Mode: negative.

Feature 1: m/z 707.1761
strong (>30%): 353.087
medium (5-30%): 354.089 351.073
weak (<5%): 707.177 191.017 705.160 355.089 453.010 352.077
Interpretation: The ion is C32H35O18-. A better scan would help confirm this.

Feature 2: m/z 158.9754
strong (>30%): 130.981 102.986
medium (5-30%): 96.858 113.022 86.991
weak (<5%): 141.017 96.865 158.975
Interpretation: Likely inorganic or metal-containing ion. A better scan would help confirm this. Estimated probability 0.73. Energy setting: 30.

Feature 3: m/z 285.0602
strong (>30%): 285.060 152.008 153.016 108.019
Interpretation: Tentative composition C12H13O8-. A better scan would help confirm this. Much of the strong signal is not assigned to this ion. Energy setting: 30.

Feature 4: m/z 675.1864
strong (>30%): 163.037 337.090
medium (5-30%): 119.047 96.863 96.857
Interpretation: Tentative composition C32H35O16-. This ion alone may not settle the call. Much of the strong signal is not assigned to this ion. Energy setting: 30.

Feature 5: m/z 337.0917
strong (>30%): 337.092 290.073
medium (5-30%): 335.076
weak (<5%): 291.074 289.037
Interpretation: The ion is C16H17O8-. A better scan would help confirm this.

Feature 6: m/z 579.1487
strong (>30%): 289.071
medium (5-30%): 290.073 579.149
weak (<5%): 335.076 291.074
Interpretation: The ion is C30H27O12-. This ion alone may not settle the call.

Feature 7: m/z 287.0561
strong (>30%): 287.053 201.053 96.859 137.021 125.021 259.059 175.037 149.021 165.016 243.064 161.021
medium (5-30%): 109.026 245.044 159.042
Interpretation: Ion C15H11O6-, likely [M-H]- of C15H12O6; structure open. Much of the strong signal is not assigned to this ion. Energy setting: 30.

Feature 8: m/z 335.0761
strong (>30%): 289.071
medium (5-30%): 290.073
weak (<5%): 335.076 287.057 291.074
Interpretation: The ion is C16H15O8-. This ion alone may not settle the call.

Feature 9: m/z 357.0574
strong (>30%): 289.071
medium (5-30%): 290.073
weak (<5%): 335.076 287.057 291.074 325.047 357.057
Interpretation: The ion is C16H14NaO8-. This ion alone may not settle the call.

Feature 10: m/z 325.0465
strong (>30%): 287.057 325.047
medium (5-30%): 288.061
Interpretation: Tentative composition C15H14ClO6-. A better scan would help confirm this. Much of the strong signal is not assigned to this ion.

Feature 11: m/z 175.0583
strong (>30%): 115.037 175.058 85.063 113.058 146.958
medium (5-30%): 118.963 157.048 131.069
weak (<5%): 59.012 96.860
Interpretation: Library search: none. No formula scored well. Mass differences fit H2O to 157.048, C2H4O2 to 115.037. Energy setting: 30.

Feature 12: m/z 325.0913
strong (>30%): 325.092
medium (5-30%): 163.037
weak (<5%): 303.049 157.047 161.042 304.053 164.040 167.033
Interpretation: The ion is C15H17O8-. This ion alone may not settle the call.

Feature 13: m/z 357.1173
strong (>30%): 325.092 [C15H17O8- (CH4O lost)]
medium (5-30%): 357.118 [precursor] 326.095 163.037
weak (<5%): 329.086 157.047 327.097
Interpretation: Tentative composition C16H21O9-. Estimated probability 0.70.

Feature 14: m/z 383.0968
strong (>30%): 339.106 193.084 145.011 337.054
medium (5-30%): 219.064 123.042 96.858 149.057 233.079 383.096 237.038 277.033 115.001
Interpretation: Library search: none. No formula scored well. Mass differences fit CO2 to 339.106, C2H6O to 337.054, C6H10O4 to 237.038. Energy setting: 30.

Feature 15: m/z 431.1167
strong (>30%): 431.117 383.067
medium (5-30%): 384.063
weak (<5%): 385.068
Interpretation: Tentative composition C18H23O12-. This ion alone may not settle the call.

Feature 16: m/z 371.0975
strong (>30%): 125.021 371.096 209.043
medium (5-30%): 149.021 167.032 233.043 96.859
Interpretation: Ion C16H19O10-, likely [M-H]- of C16H20O10; structure open. Much of the strong signal is not assigned to this ion. Energy setting: 30.

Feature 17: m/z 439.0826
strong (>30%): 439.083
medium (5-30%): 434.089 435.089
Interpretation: Tentative composition C17H20NaO12-. This ion alone may not settle the call.

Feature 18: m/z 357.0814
strong (>30%): 313.091 [C14H17O8- (CO2 lost)] 223.058 [C11H11O5- (C4H6O5 lost)] 165.053 [C9H9O3- (C6H8O7 lost)] 123.042 205.047 96.858
medium (5-30%): 73.047
Interpretation: Tentative composition C15H17O10-. Estimated probability 0.66. Energy setting: 30.

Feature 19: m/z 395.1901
strong (>30%): 395.190 [precursor]
medium (5-30%): 349.185 [C16H29O8- (CH2O2 lost)]
weak (<5%): 350.189
Interpretation: Tentative composition C17H31O10-. A better scan would help confirm this. Estimated probability 0.69.

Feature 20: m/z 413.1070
strong (>30%): 167.032 [C8H7O4-] 125.022 355.065 [C15H15O10- (C3H6O lost)] 191.032 [C10H7O4-] 96.863
medium (5-30%): 96.857 193.011 [C9H5O5-]
Interpretation: Ion C18H21O11-, likely [M-H]- of C18H22O11; structure open. Estimated probability 0.77. Energy setting: 30.

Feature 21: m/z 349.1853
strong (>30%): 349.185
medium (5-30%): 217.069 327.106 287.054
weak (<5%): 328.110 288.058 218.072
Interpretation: Tentative composition C16H29O8-. This ion alone may not settle the call.

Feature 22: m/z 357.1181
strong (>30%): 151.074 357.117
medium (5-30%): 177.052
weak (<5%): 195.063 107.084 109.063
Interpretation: Tentative composition C16H21O9-. A better scan would help confirm this. Much of the strong signal is not assigned to this ion. Energy setting: 30.

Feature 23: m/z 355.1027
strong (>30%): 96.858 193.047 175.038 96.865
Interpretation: Tentative composition C16H19O9-. Much of the strong signal is not assigned to this ion. Energy setting: 30.

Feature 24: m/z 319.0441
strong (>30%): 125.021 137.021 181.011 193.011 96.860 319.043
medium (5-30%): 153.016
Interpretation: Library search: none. Ranked ion formulas (unconfirmed): C9H12N4O7P- (85% of fragment height). Energy setting: 30.

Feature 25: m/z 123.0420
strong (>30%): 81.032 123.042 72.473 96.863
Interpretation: Tentative composition C3H3N6-. Energy setting: 30.

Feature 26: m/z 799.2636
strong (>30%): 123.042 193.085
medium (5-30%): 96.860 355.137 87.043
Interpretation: Tentative composition C36H47O20-. Much of the strong signal is not assigned to this ion. Energy setting: 30.

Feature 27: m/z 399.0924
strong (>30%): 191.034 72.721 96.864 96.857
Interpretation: The ion is C17H19O11-. Much of the strong signal is not assigned to this ion. Energy setting: 30.

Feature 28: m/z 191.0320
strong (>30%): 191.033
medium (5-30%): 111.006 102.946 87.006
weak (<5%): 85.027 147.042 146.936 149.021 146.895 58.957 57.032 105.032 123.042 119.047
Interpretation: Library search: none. No formula scored well. Mass differences fit C2H2O to 149.021, CO2 to 147.042. Energy setting: 30.

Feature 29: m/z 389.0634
strong (>30%): 389.063 [precursor] 191.032 [C11H8FS- (C7H7ClN4O lost)] 353.086 [C18H14FN4OS- (HCl lost)] 333.060 [C17H15ClFN2S- (CN2O lost)]
medium (5-30%): 331.044 [C17H13ClFN2S- (CH2N2O lost)] 299.075 [C15H12FN4S- (C3H3ClO lost)] 354.088 334.062
weak (<5%): 192.035 332.046 195.026 300.079 337.054
Interpretation: Tentative composition C18H15ClFN4OS-. Estimated probability 0.71.
